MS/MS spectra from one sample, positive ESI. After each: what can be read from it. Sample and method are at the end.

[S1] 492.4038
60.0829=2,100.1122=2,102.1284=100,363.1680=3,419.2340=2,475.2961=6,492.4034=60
Tentative composition C30H54NO4+. This scan alone may not settle the call. (p = 0.77). Elutes at 3.6 min.

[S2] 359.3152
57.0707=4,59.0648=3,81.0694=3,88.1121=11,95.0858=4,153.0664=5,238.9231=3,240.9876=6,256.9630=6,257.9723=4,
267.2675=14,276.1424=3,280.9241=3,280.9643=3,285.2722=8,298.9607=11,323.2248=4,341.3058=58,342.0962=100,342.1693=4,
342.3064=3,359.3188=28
The ion is C21H43O4+. Elutes at 3.7 min.

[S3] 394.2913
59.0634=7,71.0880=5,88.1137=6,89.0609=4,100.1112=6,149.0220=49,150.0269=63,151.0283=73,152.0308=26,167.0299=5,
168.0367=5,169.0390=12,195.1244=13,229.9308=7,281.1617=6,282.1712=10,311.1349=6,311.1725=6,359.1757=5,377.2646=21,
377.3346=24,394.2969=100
Neutral losses: NH3 to 377.2646. Small ions: 100.1112 C6H14N+. Formula: undetermined. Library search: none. Elutes at 3.7 min.

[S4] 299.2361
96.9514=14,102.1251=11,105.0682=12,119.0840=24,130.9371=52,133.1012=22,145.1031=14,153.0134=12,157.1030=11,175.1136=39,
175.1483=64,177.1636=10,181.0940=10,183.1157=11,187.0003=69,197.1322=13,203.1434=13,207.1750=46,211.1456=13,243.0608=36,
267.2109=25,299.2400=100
Neutral losses: CH4O to 267.2109. Small ions: 133.1012 C10H13+. Formula: undetermined. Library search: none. Elutes at 3.7 min.

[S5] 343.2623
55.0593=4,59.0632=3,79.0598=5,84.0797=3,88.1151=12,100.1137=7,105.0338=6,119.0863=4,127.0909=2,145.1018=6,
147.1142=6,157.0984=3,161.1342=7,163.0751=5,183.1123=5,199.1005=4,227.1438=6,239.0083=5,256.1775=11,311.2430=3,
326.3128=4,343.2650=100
Small ions: 145.1018 C11H13+, 119.0863 C9H11+. Formula: undetermined. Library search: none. Elutes at 3.8 min.

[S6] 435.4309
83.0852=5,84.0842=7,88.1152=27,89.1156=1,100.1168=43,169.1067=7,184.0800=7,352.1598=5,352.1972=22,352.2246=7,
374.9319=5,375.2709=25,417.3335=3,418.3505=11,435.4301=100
Tentative composition C28H55N2O+. This scan alone may not settle the call. Elutes at 3.8 min.

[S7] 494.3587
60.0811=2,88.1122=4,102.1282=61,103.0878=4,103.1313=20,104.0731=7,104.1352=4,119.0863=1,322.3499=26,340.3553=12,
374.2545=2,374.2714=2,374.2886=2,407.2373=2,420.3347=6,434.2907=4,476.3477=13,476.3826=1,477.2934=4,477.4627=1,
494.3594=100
Probably LPE O-20:1, C25H52NO6P, as [M+H]+. This scan alone may not settle the call. (p = 0.77). Elutes at 3.8 min.
Peak formulas, by exact mass: 494.3594 C25H53NO6P+ precursor; 476.3477 C25H51NO5P+ (loss of H2O); 102.1282 C6H16N+; 88.1122 C5H14N+

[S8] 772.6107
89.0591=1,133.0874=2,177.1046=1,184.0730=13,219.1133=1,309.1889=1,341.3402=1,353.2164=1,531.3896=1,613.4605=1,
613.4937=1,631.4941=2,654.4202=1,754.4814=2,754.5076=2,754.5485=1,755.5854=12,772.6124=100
Neutral losses: NH3 to 755.5854. Small ions: 89.0591 C4H9O2+. Formula: undetermined. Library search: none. Elutes at 4.0 min.

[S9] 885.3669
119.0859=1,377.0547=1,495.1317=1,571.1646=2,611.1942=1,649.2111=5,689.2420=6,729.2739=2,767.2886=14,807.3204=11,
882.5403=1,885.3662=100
Neutral losses: C6H6 to 807.3204. Small ions: 119.0859 C9H11+. Formula: undetermined. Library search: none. Elutes at 4.1 min.

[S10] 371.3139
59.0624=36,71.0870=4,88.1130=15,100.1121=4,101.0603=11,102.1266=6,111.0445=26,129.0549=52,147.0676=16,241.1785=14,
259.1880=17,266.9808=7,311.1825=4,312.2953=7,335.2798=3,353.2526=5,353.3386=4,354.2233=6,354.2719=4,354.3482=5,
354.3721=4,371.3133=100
The ion is C22H43O4+. This scan alone may not settle the call. Elutes at 4.2 min.

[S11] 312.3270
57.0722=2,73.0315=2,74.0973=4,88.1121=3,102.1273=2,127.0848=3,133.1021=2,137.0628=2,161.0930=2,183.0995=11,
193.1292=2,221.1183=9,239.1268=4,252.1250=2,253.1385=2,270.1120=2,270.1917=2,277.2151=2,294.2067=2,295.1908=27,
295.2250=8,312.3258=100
Small ions: 102.1273 C6H16N+, 88.1121 C5H14N+, 74.0973 C4H12N+. Formula: undetermined. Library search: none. Elutes at 4.2 min.

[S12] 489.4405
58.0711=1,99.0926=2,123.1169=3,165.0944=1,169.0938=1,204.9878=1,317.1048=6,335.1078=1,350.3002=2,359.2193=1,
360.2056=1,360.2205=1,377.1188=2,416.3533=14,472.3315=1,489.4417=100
Small ions: 123.1169 C9H15+, 99.0926 C5H11N2+. Formula: undetermined. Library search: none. Elutes at 4.3 min.

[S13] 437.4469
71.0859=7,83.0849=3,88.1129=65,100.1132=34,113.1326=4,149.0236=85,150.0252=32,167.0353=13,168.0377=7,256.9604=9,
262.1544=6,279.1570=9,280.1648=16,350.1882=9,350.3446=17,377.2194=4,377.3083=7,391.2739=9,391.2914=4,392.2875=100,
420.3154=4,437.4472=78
The ion is C28H57N2O+. This scan alone may not settle the call. Elutes at 4.3 min.

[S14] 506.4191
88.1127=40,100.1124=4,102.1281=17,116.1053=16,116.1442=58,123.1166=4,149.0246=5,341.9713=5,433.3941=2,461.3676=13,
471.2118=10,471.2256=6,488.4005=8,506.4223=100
Tentative formulas, best first: C31H56NO4+ 0.64. Assuming C31H56NO4+: fragment formulas: 149.0246 C8H5O3+, 123.1166 C9H15+, 116.1442 C7H18N+, 102.1281 C6H16N+, 100.1124 C6H14N+, 88.1127 C5H14N+. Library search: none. Elutes at 4.3 min.

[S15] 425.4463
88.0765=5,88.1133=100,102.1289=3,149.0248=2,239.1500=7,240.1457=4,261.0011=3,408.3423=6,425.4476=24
Small ions: 88.1133 C5H14N+. Tentative formulas, best first: C27H57N2O+ 0.41. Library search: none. Elutes at 4.4 min.

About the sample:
Organism or sample type: Mus musculus
Material: retina
Enos background: +/+
Genotype: db/m
Health: control
Study: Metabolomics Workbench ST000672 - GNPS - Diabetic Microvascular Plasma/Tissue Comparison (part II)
